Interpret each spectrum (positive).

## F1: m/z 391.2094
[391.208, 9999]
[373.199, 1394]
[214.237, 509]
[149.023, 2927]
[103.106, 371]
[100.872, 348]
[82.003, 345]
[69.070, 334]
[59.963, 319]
Likely formula C20H32O6 ([M+Na]+, ion C20H32NaO6+). It comes off at 4.0 min.
Assigned peaks: 391.208 precursor; 373.199 C20H30NaO5+ (loss of H2O); 149.023 C8H5O3+; 69.070 C5H9+

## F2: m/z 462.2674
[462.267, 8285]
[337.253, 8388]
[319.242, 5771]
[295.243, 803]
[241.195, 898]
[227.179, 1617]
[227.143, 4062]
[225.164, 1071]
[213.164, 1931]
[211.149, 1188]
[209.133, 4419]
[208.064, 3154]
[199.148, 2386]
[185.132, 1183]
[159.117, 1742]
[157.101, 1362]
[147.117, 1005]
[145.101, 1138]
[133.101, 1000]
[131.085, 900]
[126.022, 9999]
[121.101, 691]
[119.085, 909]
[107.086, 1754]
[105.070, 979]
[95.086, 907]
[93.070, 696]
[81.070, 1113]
Ion formula probably C26H40NO4S+. It comes off at 4.1 min.
Assigned peaks: 462.267 precursor; 337.253 C24H33O+ (loss of C2H7NO3S); 319.242 C24H31+ (loss of C2H9NO4S); 295.243 C22H31+ (loss of C4H9NO4S); 241.195 C18H25+; 227.179 C17H23+; 227.143 C16H19O+; 225.164 C17H21+; 213.164 C16H21+; 211.149 C16H19+; 209.133 C16H17+; 208.064 C7H14NO4S+; 199.148 C15H19+; 185.132 C14H17+; 159.117 C12H15+; 157.101 C12H13+; 147.117 C11H15+; 145.101 C11H13+; 133.101 C10H13+; 131.085 C10H11+; 126.022 C2H8NO3S+; 121.101 C9H13+; 119.085 C9H11+; 107.086 C8H11+; 105.070 C8H9+; 95.086 C7H11+; 93.070 C7H9+; 81.070 C6H9+

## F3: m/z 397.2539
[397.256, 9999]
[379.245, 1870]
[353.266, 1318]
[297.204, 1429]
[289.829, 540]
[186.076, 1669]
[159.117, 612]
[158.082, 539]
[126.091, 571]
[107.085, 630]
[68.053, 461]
Small ions: 159.117 C12H15+, 126.091 C7H12NO+, 107.085 C8H11+. It comes off at 4.3 min.

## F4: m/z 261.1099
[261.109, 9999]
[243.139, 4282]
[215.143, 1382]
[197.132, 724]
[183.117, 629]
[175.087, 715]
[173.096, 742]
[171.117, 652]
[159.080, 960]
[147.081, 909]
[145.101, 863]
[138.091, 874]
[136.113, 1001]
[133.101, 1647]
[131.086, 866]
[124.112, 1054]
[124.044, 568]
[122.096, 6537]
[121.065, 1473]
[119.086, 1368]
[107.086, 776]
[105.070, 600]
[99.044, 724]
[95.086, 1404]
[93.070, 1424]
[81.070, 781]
Ion formula C13H18NaO4+; adduct and structure open. This ion alone may not settle the call. It comes off at 4.3 min.

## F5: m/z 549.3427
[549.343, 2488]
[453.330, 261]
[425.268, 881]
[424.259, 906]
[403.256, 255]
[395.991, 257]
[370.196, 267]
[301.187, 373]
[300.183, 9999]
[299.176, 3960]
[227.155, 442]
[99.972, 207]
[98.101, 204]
Ion formula probably C32H45N4O4+. Class: Tetrapyrroles and derivatives. This scan alone may not settle the call. It comes off at 4.3 min.
Assigned peaks: 549.343 precursor; 425.268 C27H37O4+ (loss of C5H8N4); 424.259 C25H34N3O3+ (loss of C7H11NO); 300.183 C18H24N2O2+•; 299.176 C18H23N2O2+; 227.155 C15H19N2+

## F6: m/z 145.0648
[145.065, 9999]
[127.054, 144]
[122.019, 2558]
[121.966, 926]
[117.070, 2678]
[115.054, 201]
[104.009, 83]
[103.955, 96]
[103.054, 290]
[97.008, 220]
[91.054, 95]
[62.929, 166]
Ion formula C10H9O+; adduct and structure open. This scan alone may not settle the call. It comes off at 4.3 min.

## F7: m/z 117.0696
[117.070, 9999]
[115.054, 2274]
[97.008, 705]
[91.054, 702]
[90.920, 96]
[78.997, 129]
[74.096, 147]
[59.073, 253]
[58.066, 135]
Ion formula C9H9+; adduct and structure open. It comes off at 4.4 min.

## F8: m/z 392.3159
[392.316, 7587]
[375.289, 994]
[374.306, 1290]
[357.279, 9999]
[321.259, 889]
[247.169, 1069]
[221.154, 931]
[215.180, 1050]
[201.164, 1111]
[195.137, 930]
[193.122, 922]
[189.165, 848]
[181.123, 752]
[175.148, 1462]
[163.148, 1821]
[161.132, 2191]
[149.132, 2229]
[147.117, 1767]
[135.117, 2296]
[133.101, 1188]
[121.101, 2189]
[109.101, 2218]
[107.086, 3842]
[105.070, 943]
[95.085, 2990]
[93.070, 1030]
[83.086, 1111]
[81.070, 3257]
[M+H]+ of C24H41NO3; a weak lead is CC(CCC(=O)O)C1CCC2C3C(O)CC4CC(N)CCC4(C)C3CCC12C or something close to it. It comes off at 4.4 min.
Chance of each structure for C24H41NO3 [M+H]+: CC(CCC(=O)O)C1CCC2C3C(O)CC4CC(N)CCC4(C)C3CCC12C 11%; CC(CCC(=O)O)C1CCC2C3CCC4CC(N)CCC4(C)C3CC(O)C12C 8%; not listed 81%
Assigned peaks: 392.316 precursor; 375.289 C24H39O3+ (loss of NH3); 374.306 C24H40NO2+ (loss of H2O); 357.279 C24H37O2+ (loss of H2O + NH3); 321.259 C24H33+ (loss of H9NO3); 247.169 C16H23O2+ (loss of C8H19NO); 221.154 C14H21O2+ (loss of C10H21NO); 215.180 C16H23+ (loss of C8H19NO3); 201.164 C15H21+ (loss of C9H21NO3); 195.137 C12H19O2+ (loss of C12H23NO); 193.122 C12H17O2+ (loss of C12H25NO); 189.165 C14H21+; 181.123 C11H17O2+; 175.148 C13H19+; 163.148 C12H19+; 161.132 C12H17+; 149.132 C11H17+; 147.117 C11H15+; 135.117 C10H15+; 133.101 C10H13+; 121.101 C9H13+; 109.101 C8H13+; 107.086 C8H11+; 105.070 C8H9+; 95.085 C7H11+; 93.070 C7H9+; 83.086 C6H11+; 81.070 C6H9+

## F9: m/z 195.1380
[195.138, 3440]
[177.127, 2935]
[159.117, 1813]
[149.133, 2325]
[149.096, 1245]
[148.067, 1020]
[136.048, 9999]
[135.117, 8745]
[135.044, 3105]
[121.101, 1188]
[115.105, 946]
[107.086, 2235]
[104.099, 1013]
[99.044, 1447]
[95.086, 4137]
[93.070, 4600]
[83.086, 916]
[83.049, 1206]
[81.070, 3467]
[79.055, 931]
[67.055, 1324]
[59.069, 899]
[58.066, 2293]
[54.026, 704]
Ion formula C12H19O2+; adduct and structure open. It comes off at 4.5 min.
Assigned peaks: 195.138 precursor; 177.127 C12H17O+ (loss of H2O); 159.117 C12H15+ (loss of 2 H2O); 149.133 C11H17+ (loss of CH2O2); 149.096 C10H13O+ (loss of C2H6O); 135.117 C10H15+ (loss of C2H4O2); 121.101 C9H13+ (loss of C3H6O2); 107.086 C8H11+ (loss of C4H8O2); 99.044 C5H7O2+ (loss of C7H12); 95.086 C7H11+ (loss of C5H8O2); 93.070 C7H9+ (loss of C5H10O2); 83.086 C6H11+ (loss of C6H8O2); 83.049 C5H7O+ (loss of C7H12O); 81.070 C6H9+ (loss of C6H10O2); 79.055 C6H7+ (loss of C6H12O2); 67.055 C5H7+ (loss of C7H12O2)

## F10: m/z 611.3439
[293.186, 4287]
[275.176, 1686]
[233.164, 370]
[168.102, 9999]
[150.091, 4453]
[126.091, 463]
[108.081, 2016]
Ion formula probably C33H47N4O7+. Class: Tetrapyrroles and derivatives. This scan alone may not settle the call. It comes off at 4.5 min.
Assigned peaks: 293.186 C16H25N2O3+; 275.176 C16H23N2O2+; 168.102 C9H14NO2+; 150.091 C9H12NO+; 126.091 C7H12NO+; 108.081 C7H10N+

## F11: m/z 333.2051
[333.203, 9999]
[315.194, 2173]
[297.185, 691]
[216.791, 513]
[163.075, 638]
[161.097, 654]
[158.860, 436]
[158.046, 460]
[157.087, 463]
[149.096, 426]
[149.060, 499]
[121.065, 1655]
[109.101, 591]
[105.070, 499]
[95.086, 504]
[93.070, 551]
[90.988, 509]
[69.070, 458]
Losses from the precursor: H2O to 315.194, 2 H2O to 297.185. Small ions: 149.096 C10H13O+, 121.065 C8H9O+, 109.101 C8H13+, 105.070 C8H9+, 95.086 C7H11+, 93.070 C7H9+, 69.070 C5H9+. It comes off at 4.5 min.

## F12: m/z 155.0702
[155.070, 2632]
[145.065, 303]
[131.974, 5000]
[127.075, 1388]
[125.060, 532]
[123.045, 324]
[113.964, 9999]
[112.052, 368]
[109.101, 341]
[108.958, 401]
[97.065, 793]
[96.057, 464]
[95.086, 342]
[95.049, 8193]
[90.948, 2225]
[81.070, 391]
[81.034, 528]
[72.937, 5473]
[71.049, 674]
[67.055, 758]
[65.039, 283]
Ion formula C8H11O3+; adduct and structure open. Much of the strong signal is not assigned to this ion. It comes off at 4.6 min.

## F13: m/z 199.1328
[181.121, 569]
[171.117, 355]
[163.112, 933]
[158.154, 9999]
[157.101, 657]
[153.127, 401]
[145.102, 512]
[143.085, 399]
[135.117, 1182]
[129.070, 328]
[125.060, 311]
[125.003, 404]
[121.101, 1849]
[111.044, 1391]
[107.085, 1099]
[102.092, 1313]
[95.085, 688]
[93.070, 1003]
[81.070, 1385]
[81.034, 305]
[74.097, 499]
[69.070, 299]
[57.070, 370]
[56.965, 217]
Likely formula C11H18O3 ([M+H]+, ion C11H19O3+). Much of the strong signal is not assigned to this ion. It comes off at 4.6 min.

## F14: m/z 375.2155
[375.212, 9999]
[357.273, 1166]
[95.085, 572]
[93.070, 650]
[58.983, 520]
Ion formula probably C20H32NaO5+. This scan alone may not settle the call. It comes off at 4.7 min.

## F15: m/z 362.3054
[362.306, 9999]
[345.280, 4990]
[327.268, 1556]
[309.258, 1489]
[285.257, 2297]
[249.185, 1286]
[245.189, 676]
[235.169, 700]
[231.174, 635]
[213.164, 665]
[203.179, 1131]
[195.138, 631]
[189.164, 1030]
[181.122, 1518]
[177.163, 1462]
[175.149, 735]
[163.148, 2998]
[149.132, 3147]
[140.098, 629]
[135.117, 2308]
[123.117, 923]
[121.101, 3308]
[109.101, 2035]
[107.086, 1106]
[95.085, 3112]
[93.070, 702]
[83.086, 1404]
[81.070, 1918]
Ion formula C23H40NO2+; adduct and structure open. It comes off at 4.8 min.
Assigned peaks: 362.306 precursor; 327.268 C23H35O+ (loss of H2O + NH3); 309.258 C23H33+ (loss of 2 H2O + NH3); 285.257 C21H33+ (loss of C2H7NO2); 249.185 C16H25O2+ (loss of C7H15N); 245.189 C17H25O+ (loss of C6H15NO); 235.169 C15H23O2+ (loss of C8H17N); 231.174 C16H23O+ (loss of C7H17NO); 203.179 C15H23+ (loss of C8H17NO2); 195.138 C12H19O2+ (loss of C11H21N); 189.164 C14H21+ (loss of C9H19NO2); 181.122 C11H17O2+ (loss of C12H23N); 177.163 C13H21+ (loss of C10H19NO2); 175.149 C13H19+ (loss of C10H21NO2); 163.148 C12H19+ (loss of C11H21NO2); 149.132 C11H17+; 135.117 C10H15+; 123.117 C9H15+; 121.101 C9H13+; 109.101 C8H13+; 107.086 C8H11+; 95.085 C7H11+; 93.070 C7H9+; 83.086 C6H11+; 81.070 C6H9+

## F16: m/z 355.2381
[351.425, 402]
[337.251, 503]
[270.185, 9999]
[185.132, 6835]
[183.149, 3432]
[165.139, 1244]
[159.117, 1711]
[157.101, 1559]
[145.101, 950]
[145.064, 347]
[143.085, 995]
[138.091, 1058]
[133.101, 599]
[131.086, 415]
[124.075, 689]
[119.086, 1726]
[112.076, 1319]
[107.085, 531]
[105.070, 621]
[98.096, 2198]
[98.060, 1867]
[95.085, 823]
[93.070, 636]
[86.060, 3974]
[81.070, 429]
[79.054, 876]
Formula candidates: C22H31N2O2+ 0.83. If right, neutral C22H30N2O2, [M+H]+. Under C22H31N2O2+: fragment formulas: 270.185 C18H24NO+, 185.132 C14H17+, 183.149 C10H19N2O+, 165.139 C10H17N2+, 159.117 C12H15+, 157.101 C12H13+, 145.101 C11H13+, 143.085 C11H11+, 138.091 C8H12NO+, 133.101 C10H13+, 131.086 C10H11+, 124.075 C7H10NO+, 119.086 C9H11+, 112.076 C6H10NO+, 107.085 C8H11+, 105.070 C8H9+, 98.096 C6H12N+, 98.060 C5H8NO+, 95.085 C7H11+, 93.070 C7H9+, 86.060 C4H8NO+, 81.070 C6H9+, 79.054 C6H7+. It comes off at 4.8 min.

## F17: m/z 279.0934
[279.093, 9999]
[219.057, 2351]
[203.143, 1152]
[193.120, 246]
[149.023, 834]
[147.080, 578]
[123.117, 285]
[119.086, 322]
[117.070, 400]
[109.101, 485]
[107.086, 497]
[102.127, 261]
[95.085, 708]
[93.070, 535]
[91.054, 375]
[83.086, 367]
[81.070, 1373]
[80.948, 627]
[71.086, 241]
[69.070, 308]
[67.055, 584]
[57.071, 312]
Ion formula probably C18H16OP+. This scan alone may not settle the call. It comes off at 4.8 min.

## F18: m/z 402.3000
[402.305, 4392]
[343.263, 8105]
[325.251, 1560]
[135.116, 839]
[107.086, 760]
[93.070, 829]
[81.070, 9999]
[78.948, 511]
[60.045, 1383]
Ion formula probably C25H40NO3+. It comes off at 4.9 min.
Chance of each structure for C25H39NO3 [M+H]+: CC(O)c1cc(C2CCC3C4CCC5CC(C)(O)CCC5(C)C4CCC23C)no1 17%; CCC1CC2NC(=O)C=CC2(C)C2CCC3(C)C(C(C)CCC(=O)O)CCC3C12 6%; not listed 77%
Assigned peaks: 343.263 C23H35O2+ (loss of C2H5NO); 135.116 C10H15+; 107.086 C8H11+; 93.070 C7H9+; 81.070 C6H9+; 60.045 C2H6NO+

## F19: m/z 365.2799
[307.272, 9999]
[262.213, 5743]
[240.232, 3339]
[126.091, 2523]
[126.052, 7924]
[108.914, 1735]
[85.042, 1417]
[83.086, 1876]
Small ions: 126.091 C7H12NO+, 83.086 C6H11+. It comes off at 5.0 min.

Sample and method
Source given for the study: environmental samples
Instrument: Q Exactive
Preparation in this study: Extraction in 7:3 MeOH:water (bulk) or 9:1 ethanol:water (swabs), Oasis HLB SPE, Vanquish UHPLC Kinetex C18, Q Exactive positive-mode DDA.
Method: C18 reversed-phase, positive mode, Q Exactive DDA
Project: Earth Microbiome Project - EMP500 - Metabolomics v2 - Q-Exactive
